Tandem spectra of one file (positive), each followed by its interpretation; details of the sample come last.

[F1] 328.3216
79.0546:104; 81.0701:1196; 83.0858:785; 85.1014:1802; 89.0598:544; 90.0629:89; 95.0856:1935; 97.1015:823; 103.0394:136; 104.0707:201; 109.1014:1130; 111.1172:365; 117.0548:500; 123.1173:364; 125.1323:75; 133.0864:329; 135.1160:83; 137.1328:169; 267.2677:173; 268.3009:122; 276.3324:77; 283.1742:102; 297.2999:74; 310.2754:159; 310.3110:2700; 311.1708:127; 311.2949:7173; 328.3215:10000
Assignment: Likely NAE 18:0, CCCCCCCCCCCCCCCCCC(=O)NCCO or a close isomer (C20H41NO2, [M+H]+). Likely class: Organonitrogen compounds. Retention time: 690 s.
Candidates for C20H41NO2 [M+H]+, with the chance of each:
NAE 18:0, CCCCCCCCCCCCCCCCCC(=O)NCCO (82%)
not listed (18%)
Annotated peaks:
m/z 81.0701 C6H9+
m/z 83.0858 C6H11+
m/z 85.1014 C6H13+
m/z 95.0856 C7H11+
m/z 97.1015 C7H13+
m/z 109.1014 C8H13+
m/z 111.1172 C8H15+
m/z 123.1173 C9H15+
m/z 310.3110 C20H40NO+ (H2O lost)
m/z 311.2949 C20H39O2+ (NH3 lost)
m/z 328.3215 precursor

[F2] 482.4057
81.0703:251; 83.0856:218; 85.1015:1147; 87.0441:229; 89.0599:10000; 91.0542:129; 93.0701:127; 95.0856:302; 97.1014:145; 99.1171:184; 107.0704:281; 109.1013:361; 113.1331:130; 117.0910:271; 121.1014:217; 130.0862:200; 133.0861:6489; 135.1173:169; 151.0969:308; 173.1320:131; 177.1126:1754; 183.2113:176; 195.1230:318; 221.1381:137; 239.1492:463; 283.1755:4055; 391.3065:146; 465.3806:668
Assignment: Likely formula C25H52O7 ([M+NH4]+, ion C25H56NO7+). Likely class: Organooxygen compounds. Retention time: 692 s.
Candidates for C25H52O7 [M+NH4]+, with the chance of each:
CCCCCCCCCCCCCOCCOCCOCCOCCOCCOCCO (27%)
CCCCCCCCCCCC(C)OCCOCCOCCOCCOCCOCCO (in silico) (8%)
not listed (65%)
Annotated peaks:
m/z 85.1015 C6H13+
m/z 239.1492 C10H23O6+
m/z 283.1755 C12H27O7+ (C13H29N lost)
m/z 465.3806 C25H53O7+ (NH3 lost)

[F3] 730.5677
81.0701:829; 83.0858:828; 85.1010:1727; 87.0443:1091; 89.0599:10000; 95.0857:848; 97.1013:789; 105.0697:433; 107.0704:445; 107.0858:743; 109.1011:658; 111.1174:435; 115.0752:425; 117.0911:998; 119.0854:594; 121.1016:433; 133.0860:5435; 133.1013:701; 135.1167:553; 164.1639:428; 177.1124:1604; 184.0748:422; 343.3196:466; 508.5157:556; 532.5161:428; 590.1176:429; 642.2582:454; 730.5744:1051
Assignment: Tentatively CCCCCCCCCCCCCCCOCCOCCOCCOCCOCCOCCOCCOCCOCCOCCOCCO or a related isomer (C37H76O12, [M+NH4]+). Likely class: Organooxygen compounds. Retention time: 692 s.
Candidates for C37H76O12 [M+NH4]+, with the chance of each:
CCCCCCCCCCCCCCCOCCOCCOCCOCCOCCOCCOCCOCCOCCOCCOCCO (41%)
not listed (59%)
Annotated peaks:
m/z 81.0701 C6H9+
m/z 83.0858 C6H11+
m/z 85.1010 C6H13+
m/z 87.0443 C4H7O2+
m/z 89.0599 C4H9O2+
m/z 95.0857 C7H11+
m/z 97.1013 C7H13+
m/z 105.0697 C8H9+
m/z 107.0704 C4H11O3+
m/z 107.0858 C8H11+
m/z 109.1011 C8H13+
m/z 111.1174 C8H15+
m/z 115.0752 C6H11O2+
m/z 117.0911 C6H13O2+
m/z 119.0854 C9H11+
m/z 121.1016 C9H13+
m/z 133.0860 C6H13O3+
m/z 133.1013 C10H13+
m/z 135.1167 C10H15+
m/z 177.1124 C8H17O4+
m/z 730.5744 precursor

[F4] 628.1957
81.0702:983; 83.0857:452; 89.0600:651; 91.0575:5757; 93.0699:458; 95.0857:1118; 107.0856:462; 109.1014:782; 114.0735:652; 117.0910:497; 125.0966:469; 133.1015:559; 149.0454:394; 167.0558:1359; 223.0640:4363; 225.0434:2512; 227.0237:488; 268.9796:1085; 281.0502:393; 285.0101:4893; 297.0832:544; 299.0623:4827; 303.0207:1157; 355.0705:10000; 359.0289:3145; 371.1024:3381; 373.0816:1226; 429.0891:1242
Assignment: Likely siloxane background ion. Retention time: 693 s.

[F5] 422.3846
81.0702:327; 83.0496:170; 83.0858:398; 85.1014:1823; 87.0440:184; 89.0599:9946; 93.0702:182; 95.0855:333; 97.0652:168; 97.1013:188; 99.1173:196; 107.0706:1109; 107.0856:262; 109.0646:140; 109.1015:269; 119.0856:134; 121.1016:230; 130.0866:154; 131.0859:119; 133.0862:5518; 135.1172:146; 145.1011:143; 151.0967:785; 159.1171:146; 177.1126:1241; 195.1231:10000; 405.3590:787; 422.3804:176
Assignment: Tentatively 2-[2-[2-(2-pentadecoxyethoxy)ethoxy]ethoxy]ethanol, CCCCCCCCCCCCCCCOCCOCCOCCOCCO or a related isomer (C23H48O5, [M+NH4]+). Likely class: Organooxygen compounds. Retention time: 693 s.
Candidates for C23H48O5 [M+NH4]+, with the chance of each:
2-[2-[2-(2-pentadecoxyethoxy)ethoxy]ethoxy]ethanol, CCCCCCCCCCCCCCCOCCOCCOCCOCCO (51%)
not listed (49%)
Annotated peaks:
m/z 85.1014 C6H13+
m/z 107.0706 C4H11O3+
m/z 151.0967 C6H15O4+
m/z 195.1231 C8H19O5+
m/z 405.3590 C23H49O5+ (NH3 lost)
m/z 422.3804 precursor

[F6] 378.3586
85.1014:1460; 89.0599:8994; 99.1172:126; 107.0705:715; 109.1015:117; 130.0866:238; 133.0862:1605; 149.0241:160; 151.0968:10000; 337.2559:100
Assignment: Tentatively 2-[2-(2-pentadecoxyethoxy)ethoxy]ethanol, CCCCCCCCCCCCCCCOCCOCCOCCO or a related isomer (C21H44O4, [M+NH4]+). Likely class: Organooxygen compounds. Retention time: 694 s.
Candidates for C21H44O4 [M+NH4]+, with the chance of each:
2-[2-(2-pentadecoxyethoxy)ethoxy]ethanol, CCCCCCCCCCCCCCCOCCOCCOCCO (66%)
not listed (34%)
Annotated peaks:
m/z 85.1014 C6H13+
m/z 107.0705 C4H11O3+
m/z 151.0968 C6H15O4+

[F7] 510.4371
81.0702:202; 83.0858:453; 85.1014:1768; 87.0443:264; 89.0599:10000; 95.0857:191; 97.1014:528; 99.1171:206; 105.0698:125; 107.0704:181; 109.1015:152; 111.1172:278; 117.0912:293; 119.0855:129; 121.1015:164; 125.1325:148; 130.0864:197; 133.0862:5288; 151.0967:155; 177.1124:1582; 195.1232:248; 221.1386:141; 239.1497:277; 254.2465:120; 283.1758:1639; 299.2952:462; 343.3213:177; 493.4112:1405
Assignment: Tentatively CCCCCCCCCCCCCCCOCCOCCOCCOCCOCCOCCO or a related isomer (C27H56O7, [M+NH4]+). Likely class: Organooxygen compounds. Retention time: 695 s.
Candidates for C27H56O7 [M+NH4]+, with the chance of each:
CCCCCCCCCCCCCCCOCCOCCOCCOCCOCCOCCO (50%)
not listed (50%)
Annotated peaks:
m/z 83.0858 C6H11+
m/z 85.1014 C6H13+
m/z 97.1014 C7H13+
m/z 283.1758 C12H27O7+
m/z 493.4112 C27H57O7+ (NH3 lost)

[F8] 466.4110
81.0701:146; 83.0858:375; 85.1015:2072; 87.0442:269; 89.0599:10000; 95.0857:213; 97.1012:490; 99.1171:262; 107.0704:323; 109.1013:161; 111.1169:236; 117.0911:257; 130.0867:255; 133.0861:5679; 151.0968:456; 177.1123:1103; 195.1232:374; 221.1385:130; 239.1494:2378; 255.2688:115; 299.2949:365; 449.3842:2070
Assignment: Tentatively CCCCCCCCCCCCCCCOCCOCCOCCOCCOCCO or a related isomer (C25H52O6, [M+NH4]+). Likely class: Organooxygen compounds. Retention time: 697 s.
Candidates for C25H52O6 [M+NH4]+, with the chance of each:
CCCCCCCCCCCCCCCOCCOCCOCCOCCOCCO (54%)
not listed (46%)
Annotated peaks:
m/z 85.1015 C6H13+
m/z 97.1012 C7H13+
m/z 151.0968 C6H15O4+
m/z 239.1494 C10H23O6+
m/z 449.3842 C25H53O6+ (NH3 lost)

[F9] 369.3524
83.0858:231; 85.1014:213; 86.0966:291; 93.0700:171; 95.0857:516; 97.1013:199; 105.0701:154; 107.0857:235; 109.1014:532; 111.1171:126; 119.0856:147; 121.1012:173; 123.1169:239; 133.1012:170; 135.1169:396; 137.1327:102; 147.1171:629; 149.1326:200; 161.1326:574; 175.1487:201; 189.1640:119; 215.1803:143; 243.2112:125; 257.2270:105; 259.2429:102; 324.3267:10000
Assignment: Composition C27H45+; not identified further. A better scan would help confirm this. Some main peaks are unassigned, so the spectrum may be mixed. Retention time: 697 s.

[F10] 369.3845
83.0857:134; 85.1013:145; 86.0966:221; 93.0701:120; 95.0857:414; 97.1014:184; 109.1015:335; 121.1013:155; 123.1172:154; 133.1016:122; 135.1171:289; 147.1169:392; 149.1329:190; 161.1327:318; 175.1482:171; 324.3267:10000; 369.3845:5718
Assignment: Likely Stearamidopropyl dimethylamine, CCCCCCCCCCCCCCCCCC(=O)NCCCN(C)C or a close isomer (C23H48N2O, [M+H]+). Likely class: Fatty Acyls. Retention time: 698 s.
Candidates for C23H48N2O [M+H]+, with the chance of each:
Stearamidopropyl dimethylamine, CCCCCCCCCCCCCCCCCC(=O)NCCCN(C)C (80%)
not listed (20%)
Annotated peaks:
m/z 95.0857 C7H11+
m/z 324.3267 C21H42NO+ (C2H7N lost)
m/z 369.3845 precursor

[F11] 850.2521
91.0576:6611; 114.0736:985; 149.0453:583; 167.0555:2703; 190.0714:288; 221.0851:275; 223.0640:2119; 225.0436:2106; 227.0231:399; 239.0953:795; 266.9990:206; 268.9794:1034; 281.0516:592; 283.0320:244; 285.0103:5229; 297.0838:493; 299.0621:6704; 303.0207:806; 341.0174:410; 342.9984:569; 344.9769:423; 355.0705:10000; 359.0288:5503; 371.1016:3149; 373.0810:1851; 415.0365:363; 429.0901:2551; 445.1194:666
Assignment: Likely siloxane background ion. Retention time: 699 s.

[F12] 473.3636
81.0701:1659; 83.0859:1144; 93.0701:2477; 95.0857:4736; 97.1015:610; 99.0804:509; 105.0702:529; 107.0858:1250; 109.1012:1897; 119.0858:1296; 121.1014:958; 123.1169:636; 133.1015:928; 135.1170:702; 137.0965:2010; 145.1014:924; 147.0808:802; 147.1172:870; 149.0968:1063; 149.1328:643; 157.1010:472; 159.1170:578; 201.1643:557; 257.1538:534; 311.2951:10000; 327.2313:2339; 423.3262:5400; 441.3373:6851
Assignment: Likely formula C30H48O4 ([M+H]+, ion C30H49O4+). Retention time: 701 s.
Annotated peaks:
m/z 81.0701 C6H9+
m/z 83.0859 C6H11+
m/z 93.0701 C7H9+
m/z 95.0857 C7H11+
m/z 97.1015 C7H13+
m/z 99.0804 C6H11O+
m/z 105.0702 C8H9+
m/z 107.0858 C8H11+
m/z 109.1012 C8H13+
m/z 119.0858 C9H11+
m/z 121.1014 C9H13+
m/z 123.1169 C9H15+
m/z 133.1015 C10H13+
m/z 135.1170 C10H15+
m/z 137.0965 C9H13O+
m/z 145.1014 C11H13+
m/z 147.0808 C10H11O+
m/z 147.1172 C11H15+
m/z 149.0968 C10H13O+
m/z 149.1328 C11H17+
m/z 157.1010 C12H13+
m/z 159.1170 C12H15+
m/z 201.1643 C15H21+
m/z 257.1538 C17H21O2+
m/z 311.2951 C20H39O2+ (C10H10O2 lost)
m/z 423.3262 C29H43O2+ (CH6O2 lost)
m/z 441.3373 C29H45O3+ (CH4O lost)

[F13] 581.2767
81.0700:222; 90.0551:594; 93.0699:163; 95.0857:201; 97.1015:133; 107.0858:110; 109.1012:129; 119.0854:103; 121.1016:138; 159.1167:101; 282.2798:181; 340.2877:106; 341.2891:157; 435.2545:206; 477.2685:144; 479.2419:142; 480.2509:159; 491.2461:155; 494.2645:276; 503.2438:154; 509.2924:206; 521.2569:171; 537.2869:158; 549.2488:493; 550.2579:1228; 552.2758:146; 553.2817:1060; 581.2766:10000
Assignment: Likely formula C34H36N4O5 ([M+H]+, ion C34H37N4O5+). A better scan would help confirm this. Retention time: 701 s.
Candidates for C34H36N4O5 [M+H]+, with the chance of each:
C=CC1=C(C)c2cc3nc(c4c5[nH]c(cc6[nH]c(cc1n2)C(C)C6CC)c(C)c5C(=O)OC4=O)C(CCC(=O)OC)C3C (20%)
not listed (80%)
Annotated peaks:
m/z 81.0700 C6H9+
m/z 90.0551 C3H8NO2+
m/z 93.0699 C7H9+
m/z 95.0857 C7H11+
m/z 97.1015 C7H13+
m/z 107.0858 C8H11+
m/z 109.1012 C8H13+
m/z 119.0854 C9H11+
m/z 121.1016 C9H13+
m/z 159.1167 C12H15+
m/z 479.2419 C27H33N3O5+•
m/z 503.2438 C32H31N4O2+ (C2H6O3 lost)
m/z 509.2924 C32H37N4O2+ (C2O3 lost)
m/z 537.2869 C33H37N4O3+ (CO2 lost)
m/z 550.2579 C33H34N4O4+•
m/z 553.2817 C33H37N4O4+ (CO lost)
m/z 581.2766 precursor

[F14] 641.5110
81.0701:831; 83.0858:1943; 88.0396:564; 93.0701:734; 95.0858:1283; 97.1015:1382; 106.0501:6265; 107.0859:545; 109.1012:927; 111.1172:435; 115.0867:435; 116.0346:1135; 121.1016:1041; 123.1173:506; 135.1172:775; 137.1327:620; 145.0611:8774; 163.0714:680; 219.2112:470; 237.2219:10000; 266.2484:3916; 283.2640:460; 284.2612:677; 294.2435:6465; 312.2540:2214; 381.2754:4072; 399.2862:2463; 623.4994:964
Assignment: Likely formula C36H68N2O7 ([M+H]+, ion C36H69N2O7+). Likely class: Carboxylic acids and derivatives. Retention time: 702 s.
Candidates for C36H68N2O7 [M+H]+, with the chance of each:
CC(C)CCCCCCCCCCCC(=O)OC(CCCCCCCCCCC(C)C)CC(=O)NCC(=O)NC(CO)C(=O)O (10%)
Topostin D (D640), CCCCCCCCCCCCCC(CC(=O)NCC(=O)NC(CO)C(=O)O)OC(=O)CCCCCCCCCCCC(C)C (8%)
not listed (82%)
Annotated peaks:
m/z 81.0701 C6H9+
m/z 83.0858 C6H11+
m/z 88.0396 C3H6NO2+
m/z 93.0701 C7H9+
m/z 95.0858 C7H11+
m/z 97.1015 C7H13+
m/z 106.0501 C3H8NO3+
m/z 107.0859 C8H11+
m/z 109.1012 C8H13+
m/z 111.1172 C8H15+
m/z 115.0867 C5H11N2O+
m/z 116.0346 C4H6NO3+
m/z 121.1016 C9H13+
m/z 123.1173 C9H15+
m/z 135.1172 C10H15+
m/z 137.1327 C10H17+
m/z 145.0611 C5H9N2O3+
m/z 163.0714 C5H11N2O4+
m/z 219.2112 C16H27+
m/z 237.2219 C16H29O+
m/z 266.2484 C17H32NO+
m/z 283.2640 C18H35O2+
m/z 294.2435 C18H32NO2+
m/z 312.2540 C18H34NO3+
m/z 381.2754 C21H37N2O4+
m/z 399.2862 C21H39N2O5+
m/z 623.4994 C36H67N2O6+ (H2O lost)

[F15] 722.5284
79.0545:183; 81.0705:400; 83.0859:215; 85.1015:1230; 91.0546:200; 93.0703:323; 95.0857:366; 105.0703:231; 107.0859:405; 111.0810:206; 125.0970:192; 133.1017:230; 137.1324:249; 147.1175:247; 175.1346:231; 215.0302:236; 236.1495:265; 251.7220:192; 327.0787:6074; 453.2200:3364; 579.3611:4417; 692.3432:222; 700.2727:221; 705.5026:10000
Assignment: Best ion formula, uncertain: C45H73NO4P+. Retention time: 704 s.
Candidates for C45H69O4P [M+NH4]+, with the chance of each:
tris(4-nonylphenyl) phosphate, CCCCCCCCCc1ccc(OP(=O)(Oc2ccc(CCCCCCCCC)cc2)Oc2ccc(CCCCCCCCC)cc2)cc1 (20%)
tris(2-nonylphenyl) phosphate, CCCCCCCCCc1ccccc1OP(=O)(Oc1ccccc1CCCCCCCCC)Oc1ccccc1CCCCCCCCC (5%)
(3-nonylphenyl) bis(4-nonylphenyl) phosphate, CCCCCCCCCc1ccc(OP(=O)(Oc2ccc(CCCCCCCCC)cc2)Oc2cccc(CCCCCCCCC)c2)cc1 (3%)
CC(C)CCCCCCc1ccc(OP(=O)(Oc2ccc(CCCCCCC(C)C)cc2)Oc2ccc(CCCCCCC(C)C)cc2)cc1 (in silico) (3%)
not listed (69%)
Annotated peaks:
m/z 81.0705 C6H9+
m/z 85.1015 C6H13+
m/z 107.0859 C8H11+
m/z 327.0787 C18H16O4P+
m/z 453.2200 C27H34O4P+
m/z 579.3611 C36H52O4P+ (C9H21N lost)
m/z 705.5026 C45H70O4P+ (NH3 lost)

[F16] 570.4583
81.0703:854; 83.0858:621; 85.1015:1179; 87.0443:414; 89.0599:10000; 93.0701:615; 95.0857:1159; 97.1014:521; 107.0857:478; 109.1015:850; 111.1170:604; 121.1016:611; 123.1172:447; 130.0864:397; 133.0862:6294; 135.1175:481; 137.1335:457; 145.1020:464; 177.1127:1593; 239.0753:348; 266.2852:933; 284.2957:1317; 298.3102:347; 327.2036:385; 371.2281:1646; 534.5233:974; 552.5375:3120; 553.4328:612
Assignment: Best ion formula, uncertain: C29H64NO9+. Retention time: 707 s.
Annotated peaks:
m/z 81.0703 C6H9+
m/z 83.0858 C6H11+
m/z 85.1015 C6H13+
m/z 87.0443 C4H7O2+
m/z 89.0599 C4H9O2+
m/z 93.0701 C7H9+
m/z 95.0857 C7H11+
m/z 97.1014 C7H13+
m/z 107.0857 C8H11+
m/z 109.1015 C8H13+
m/z 111.1170 C8H15+
m/z 121.1016 C9H13+
m/z 123.1172 C9H15+
m/z 133.0862 C6H13O3+
m/z 135.1175 C10H15+
m/z 137.1335 C10H17+
m/z 145.1020 C11H13+
m/z 177.1127 C8H17O4+
m/z 266.2852 C18H36N+
m/z 284.2957 C18H38NO+
m/z 371.2281 C16H35O9+ (C13H29N lost)
m/z 553.4328 C29H61O9+ (NH3 lost)

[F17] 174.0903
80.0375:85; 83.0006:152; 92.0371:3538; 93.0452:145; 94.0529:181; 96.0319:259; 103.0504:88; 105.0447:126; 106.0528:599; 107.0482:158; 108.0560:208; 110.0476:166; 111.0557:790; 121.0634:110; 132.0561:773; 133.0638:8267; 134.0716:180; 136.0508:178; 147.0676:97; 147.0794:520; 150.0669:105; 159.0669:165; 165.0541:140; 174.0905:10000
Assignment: Small ions: 132.0561 C7H6N3+. Retention time: 709 s.

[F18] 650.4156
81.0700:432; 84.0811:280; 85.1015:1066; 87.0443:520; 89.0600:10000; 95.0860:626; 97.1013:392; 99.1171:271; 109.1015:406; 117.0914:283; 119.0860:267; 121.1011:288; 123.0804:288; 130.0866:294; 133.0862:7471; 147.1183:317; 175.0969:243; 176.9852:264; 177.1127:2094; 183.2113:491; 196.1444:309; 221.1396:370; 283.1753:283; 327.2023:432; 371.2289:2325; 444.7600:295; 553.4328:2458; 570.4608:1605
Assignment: Tentatively CCCCCCCCCCCCCOCCOCCOCCOCCOCCOCCOCCOCCOS(=O)(=O)O or a related isomer (C29H60O12S, [M+NH4]+). Likely class: Organic sulfuric acids and derivatives. Retention time: 710 s.
Candidates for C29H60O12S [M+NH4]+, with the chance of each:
CCCCCCCCCCCCCOCCOCCOCCOCCOCCOCCOCCOCCOS(=O)(=O)O (40%)
not listed (60%)
Annotated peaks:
m/z 81.0700 C6H9+
m/z 85.1015 C6H13+
m/z 87.0443 C4H7O2+
m/z 89.0600 C4H9O2+
m/z 95.0860 C7H11+
m/z 109.1015 C8H13+
m/z 133.0862 C6H13O3+
m/z 177.1127 C8H17O4+
m/z 183.2113 C13H27+
m/z 327.2023 C14H31O8+
m/z 371.2289 C16H35O9+
m/z 553.4328 C29H61O9+ (H3NO3S lost)

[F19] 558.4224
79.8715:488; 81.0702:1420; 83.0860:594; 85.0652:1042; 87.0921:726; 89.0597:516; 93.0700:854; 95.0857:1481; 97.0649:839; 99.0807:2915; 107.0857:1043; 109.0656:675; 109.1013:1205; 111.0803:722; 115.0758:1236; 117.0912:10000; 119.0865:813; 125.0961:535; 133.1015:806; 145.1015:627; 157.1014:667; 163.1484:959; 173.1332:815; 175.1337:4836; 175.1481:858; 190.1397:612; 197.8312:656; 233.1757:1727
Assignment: Likely PPG (9), CC(O)COC(C)COC(C)COC(C)COC(C)COC(C)COC(C)COC(C)COC(C)CO (C27H56O10, [M+NH4]+). Retention time: 710 s.
Candidates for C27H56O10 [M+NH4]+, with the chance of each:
PPG (9), CC(O)COC(C)COC(C)COC(C)COC(C)COC(C)COC(C)COC(C)COC(C)CO (78%)
not listed (22%)
Annotated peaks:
m/z 81.0702 C6H9+
m/z 83.0860 C6H11+
m/z 85.0652 C5H9O+
m/z 89.0597 C4H9O2+
m/z 93.0700 C7H9+
m/z 95.0857 C7H11+
m/z 97.0649 C6H9O+
m/z 99.0807 C6H11O+
m/z 107.0857 C8H11+
m/z 109.0656 C7H9O+
m/z 109.1013 C8H13+
m/z 111.0803 C7H11O+
m/z 115.0758 C6H11O2+
m/z 117.0912 C6H13O2+
m/z 119.0865 C9H11+
m/z 125.0961 C8H13O+
m/z 133.1015 C10H13+
m/z 145.1015 C11H13+
m/z 157.1014 C12H13+
m/z 163.1484 C12H19+
m/z 173.1332 C13H17+
m/z 175.1337 C9H19O3+
m/z 175.1481 C13H19+
m/z 233.1757 C12H25O4+

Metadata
Source given for the study: environmental samples
MS platform: Q Exactive
Sample: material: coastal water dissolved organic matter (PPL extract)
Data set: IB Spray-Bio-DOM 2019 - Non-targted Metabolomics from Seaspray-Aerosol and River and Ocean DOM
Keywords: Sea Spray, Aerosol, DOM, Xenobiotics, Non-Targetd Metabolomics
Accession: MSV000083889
